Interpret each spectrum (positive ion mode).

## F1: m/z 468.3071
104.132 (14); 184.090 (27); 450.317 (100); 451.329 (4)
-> Tentative composition C22H47NO7P+. Some main peaks are unassigned, so the spectrum may be mixed. tR 6.3 min.

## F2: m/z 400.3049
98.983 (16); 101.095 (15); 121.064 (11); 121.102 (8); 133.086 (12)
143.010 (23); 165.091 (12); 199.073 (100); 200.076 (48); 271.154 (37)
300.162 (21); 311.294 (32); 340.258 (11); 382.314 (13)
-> Composition C22H42NO5+; not identified further. tR 6.3 min.

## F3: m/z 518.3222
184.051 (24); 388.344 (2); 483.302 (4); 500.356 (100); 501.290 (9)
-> Composition C26H49NO7P+; not identified further. A better scan would help confirm this. Some main peaks are unassigned, so the spectrum may be mixed. tR 6.3 min.

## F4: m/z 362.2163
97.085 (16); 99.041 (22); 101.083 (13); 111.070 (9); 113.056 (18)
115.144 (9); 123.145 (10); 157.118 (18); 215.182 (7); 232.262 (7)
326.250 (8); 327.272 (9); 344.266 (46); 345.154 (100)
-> Composition C17H32NO7+; not identified further. A better scan would help confirm this. tR 6.4 min.

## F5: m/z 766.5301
121.065 (9) C8H9O+; 131.070 (13) C6H11O3+; 133.086 (100) C6H13O3+; 147.080 (11) C10H11O+; 165.091 (17) C10H13O2+
175.096 (8) C8H15O4+; 177.112 (29) C8H17O4+; 191.107 (6) C12H15O2+; 209.117 (7) C12H17O3+; 221.138 (6) C10H21O5+
247.205 (46) C17H27O+; 273.221 (9) C19H29O+; 291.231 (78) C19H31O2+; 335.258 (7) C21H35O3+
-> Tentatively CCCCCCCCCc1ccc(OCCOCCOCCOCCOCCOCCOCCOCCOCCOCCOCCOCCO)cc1 or a related isomer (C39H72O13, [M+NH4]+). Class: Phenol ethers. tR 6.4 min.
Candidates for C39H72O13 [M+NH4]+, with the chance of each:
0.36 CCCCCCCCCc1ccc(OCCOCCOCCOCCOCCOCCOCCOCCOCCOCCOCCOCCO)cc1
0.04 CCC(C)CCC(CC)c1ccc(OCCOCCOCCOCCOCCOCCOCCOCCOCCOCCOCCOCCO)cc1
0.03 CCCCCCC(C)(C)c1ccc(OCCOCCOCCOCCOCCOCCOCCOCCOCCOCCOCCOCCO)cc1
0.57 none of these

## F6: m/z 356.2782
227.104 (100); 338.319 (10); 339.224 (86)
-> Composition C20H38NO4+; not identified further. A better scan would help confirm this. Some main peaks are unassigned, so the spectrum may be mixed. tR 6.5 min.

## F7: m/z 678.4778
121.065 (13) C8H9O+; 131.070 (10) C6H11O3+; 133.086 (100) C6H13O3+; 147.080 (9) C10H11O+; 165.091 (19) C10H13O2+
175.096 (6) C8H15O4+; 177.112 (32) C8H17O4+; 191.106 (6) C12H15O2+; 209.117 (10) C12H17O3+; 221.138 (6) C10H21O5+
247.205 (40) C17H27O+; 273.221 (10) C19H29O+; 291.231 (83) C19H31O2+; 335.258 (9) C21H35O3+
-> Tentatively CCCCCCCCCc1ccc(OCCOCCOCCOCCOCCOCCOCCOCCOCCOCCO)cc1 or a related isomer (C35H64O11, [M+NH4]+). Class: Phenol ethers. tR 6.5 min.
Candidates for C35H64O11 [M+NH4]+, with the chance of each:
0.34 CCCCCCCCCc1ccc(OCCOCCOCCOCCOCCOCCOCCOCCOCCOCCO)cc1
0.06 CC(C)CC(C)CC(C)c1ccc(OCCOCCOCCOCCOCCOCCOCCOCCOCCOCCO)cc1
0.06 CCC(C)CCC(CC)c1ccc(OCCOCCOCCOCCOCCOCCOCCOCCOCCOCCO)cc1
0.04 CCCCCCC(C)(C)c1ccc(OCCOCCOCCOCCOCCOCCOCCOCCOCCOCCO)cc1
0.03 CC(C)CCCCCCc1ccc(OCCOCCOCCOCCOCCOCCOCCOCCOCCOCCO)cc1
0.47 none of these

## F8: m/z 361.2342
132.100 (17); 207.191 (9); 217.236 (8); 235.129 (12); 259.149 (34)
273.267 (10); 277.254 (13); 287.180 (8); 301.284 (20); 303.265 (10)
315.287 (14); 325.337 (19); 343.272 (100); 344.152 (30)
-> Tentative composition C20H34NaO4+. This ion alone may not settle the call. tR 6.5 min.

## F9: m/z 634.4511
121.065 (21) C8H9O+; 131.070 (8) C6H11O3+; 133.086 (100) C6H13O3+; 147.080 (14) C10H11O+; 149.096 (6) C10H13O+
163.111 (5) C11H15O+; 165.091 (27) C10H13O2+; 177.112 (26) C8H17O4+; 191.106 (6) C12H15O2+; 209.117 (12) C12H17O3+
247.205 (54) C17H27O+; 273.221 (7) C19H29O+; 291.231 (90) C19H31O2+; 335.258 (5) C21H35O3+
-> Tentatively Nonoxynol-9, CCCCCCCCCc1ccc(OCCOCCOCCOCCOCCOCCOCCOCCOCCO)cc1 (C33H60O10, [M+NH4]+). Class: Phenol ethers. tR 6.6 min.
Candidates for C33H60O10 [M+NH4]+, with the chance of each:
0.52 Nonoxynol-9, CCCCCCCCCc1ccc(OCCOCCOCCOCCOCCOCCOCCOCCOCCO)cc1
0.07 CCC(C)CCC(CC)c1ccc(OCCOCCOCCOCCOCCOCCOCCOCCOCCO)cc1
0.06 CCC(C)CC(C)(CC)c1ccc(OCCOCCOCCOCCOCCOCCOCCOCCOCCO)cc1
0.05 CCCCCCC(C)(C)c1ccc(OCCOCCOCCOCCOCCOCCOCCOCCOCCO)cc1
0.30 none of these

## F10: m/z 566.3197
146.982 (57) C2H5NaO4P+; 361.273 (17) C23H37O3+; 383.255 (26); 507.248 (100) C25H41NaO7P+ (C3H9N lost); 566.321 (21) precursor
-> Probably LPC 20:4, C28H50NO7P, as [M+Na]+. tR 6.6 min.

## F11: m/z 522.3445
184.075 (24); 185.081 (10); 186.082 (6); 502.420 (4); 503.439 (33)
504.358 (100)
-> Composition C26H51NO7P+; not identified further. What was isolated is the M+2 isotope of that ion. tR 6.9 min.

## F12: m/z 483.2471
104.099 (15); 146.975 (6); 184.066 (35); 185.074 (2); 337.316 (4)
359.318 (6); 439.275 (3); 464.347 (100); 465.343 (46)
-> Tentative composition C23H41NaO7P+. This ion alone may not settle the call. tR 6.9 min.

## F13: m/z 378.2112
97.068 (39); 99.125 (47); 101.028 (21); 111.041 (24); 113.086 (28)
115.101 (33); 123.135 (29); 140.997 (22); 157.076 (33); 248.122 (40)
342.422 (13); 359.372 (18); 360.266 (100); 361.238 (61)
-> Tentative composition C17H32NO8+. A better scan would help confirm this. tR 7.0 min.

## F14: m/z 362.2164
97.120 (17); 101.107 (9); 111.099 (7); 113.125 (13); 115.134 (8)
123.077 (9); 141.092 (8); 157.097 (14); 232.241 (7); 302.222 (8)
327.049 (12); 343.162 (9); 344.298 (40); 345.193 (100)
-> Composition C17H32NO7+; not identified further. A better scan would help confirm this. tR 7.0 min.

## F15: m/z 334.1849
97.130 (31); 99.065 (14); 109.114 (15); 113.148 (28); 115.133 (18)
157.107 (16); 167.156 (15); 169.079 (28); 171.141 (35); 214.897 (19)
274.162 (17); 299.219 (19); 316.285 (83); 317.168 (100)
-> Composition C15H28NO7+; not identified further. A better scan would help confirm this. tR 7.0 min.

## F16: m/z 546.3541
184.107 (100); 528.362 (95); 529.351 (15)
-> Tentative composition C28H53NO7P+. A better scan would help confirm this. Some main peaks are unassigned, so the spectrum may be mixed. tR 7.1 min.

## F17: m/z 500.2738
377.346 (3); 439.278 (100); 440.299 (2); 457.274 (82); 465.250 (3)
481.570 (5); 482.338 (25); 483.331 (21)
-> Composition C23H44NNaO7P+; not identified further. A better scan would help confirm this. tR 7.2 min.

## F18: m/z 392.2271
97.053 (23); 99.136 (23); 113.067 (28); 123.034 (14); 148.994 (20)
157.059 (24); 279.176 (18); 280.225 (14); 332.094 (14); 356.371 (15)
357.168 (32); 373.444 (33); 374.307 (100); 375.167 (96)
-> Tentative composition C18H34NO8+. A better scan would help confirm this. tR 7.2 min.

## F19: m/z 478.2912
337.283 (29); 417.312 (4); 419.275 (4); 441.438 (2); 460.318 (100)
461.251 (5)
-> Composition C23H45NO7P+; not identified further. A better scan would help confirm this. tR 7.2 min.

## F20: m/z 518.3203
146.982 (100) C2H5NaO4P+; 313.274 (72) C19H37O3+; 335.255 (4); 459.248 (98) C21H41NaO7P+ (C3H9N lost); 518.321 (20) precursor
-> Tentatively the lipid LPC 16:0 (C24H50NO7P, [M+Na]+). tR 7.3 min.

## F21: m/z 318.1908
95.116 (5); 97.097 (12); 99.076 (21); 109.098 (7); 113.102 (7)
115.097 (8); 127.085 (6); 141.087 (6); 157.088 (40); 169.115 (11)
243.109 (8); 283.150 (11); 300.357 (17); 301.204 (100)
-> Composition C15H28NO6+; not identified further. A better scan would help confirm this. tR 7.3 min.

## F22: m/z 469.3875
95.085 (8) C7H11+; 97.101 (10) C7H13+; 109.101 (10) C8H13+; 123.117 (7) C9H15+; 133.101 (8) C10H13+
135.117 (8) C10H15+; 149.132 (8) C11H17+; 153.127 (8) C10H17O+; 246.159 (10); 263.237 (7) C18H31O+
291.232 (32); 397.346 (18) C28H45O+ (H8O4 lost); 415.357 (100) C28H47O2+ (3 H2O lost); 433.367 (26) C28H49O3+ (2 H2O lost)
-> Likely formula C28H52O5 ([M+H]+, ion C28H53O5+). tR 7.4 min.

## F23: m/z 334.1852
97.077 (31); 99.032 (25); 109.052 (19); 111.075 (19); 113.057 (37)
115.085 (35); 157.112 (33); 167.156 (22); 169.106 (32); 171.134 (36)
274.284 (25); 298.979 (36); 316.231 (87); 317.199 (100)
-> Composition C15H28NO7+; not identified further. A better scan would help confirm this. tR 7.4 min.

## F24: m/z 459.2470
146.982 (25) C2H5NaO4P+; 176.992 (1); 313.273 (19) C19H37O3+ (C2H4NaO4P lost); 335.255 (1); 415.222 (4) C19H37NaO6P+ (C2H4O lost)
459.248 (100) precursor
-> Tentatively C=COP(=O)(O)OCC(O)COC(=O)CCCCCCCCCCCCCCC or a related isomer (C21H41O7P, [M+Na]+). Class: Glycerophospholipids. tR 7.6 min.
Candidates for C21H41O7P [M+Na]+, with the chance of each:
0.25 C=COP(=O)(O)OCC(O)COC(=O)CCCCCCCCCCCCCCC
0.10 CCCCCCCCCCCCCCCC(=O)OCC(O)COP1(=O)OCCO1 (in silico)
0.65 none of these

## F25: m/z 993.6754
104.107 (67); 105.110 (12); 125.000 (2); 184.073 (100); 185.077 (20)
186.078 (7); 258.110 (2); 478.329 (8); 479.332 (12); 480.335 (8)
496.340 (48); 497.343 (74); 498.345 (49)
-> Tentative composition C48H101N2O14P2+. What was isolated is the M+2 isotope of that ion. tR 7.6 min.

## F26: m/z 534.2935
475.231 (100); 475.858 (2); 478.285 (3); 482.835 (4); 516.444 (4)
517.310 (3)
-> Composition C24H50KNO7P+; not identified further. A better scan would help confirm this. Some main peaks are unassigned, so the spectrum may be mixed. tR 7.6 min.

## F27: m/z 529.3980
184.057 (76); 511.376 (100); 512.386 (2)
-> Tentative composition C32H53N2O4+. Some main peaks are unassigned, so the spectrum may be mixed. tR 7.7 min.

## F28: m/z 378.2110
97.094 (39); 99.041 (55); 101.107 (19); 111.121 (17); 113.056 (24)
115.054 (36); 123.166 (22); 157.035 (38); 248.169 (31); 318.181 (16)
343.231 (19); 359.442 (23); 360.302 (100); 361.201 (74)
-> Small ions: 115.054 C9H7+, 101.107 C5H13N2+. tR 7.7 min.

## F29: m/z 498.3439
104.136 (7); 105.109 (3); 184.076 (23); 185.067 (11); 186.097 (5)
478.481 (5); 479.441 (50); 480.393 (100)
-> Tentative composition C24H51NO7P+. What was isolated is the M+2 isotope of that ion. tR 7.7 min.

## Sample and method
Organism: Homo sapiens
Acquired on: LTQ Velos ETD
Sample metadata: method: LC-MS/MS lipidomics positive mode; clinical group: reference population, no known metabolic disease; material: blood plasma
Data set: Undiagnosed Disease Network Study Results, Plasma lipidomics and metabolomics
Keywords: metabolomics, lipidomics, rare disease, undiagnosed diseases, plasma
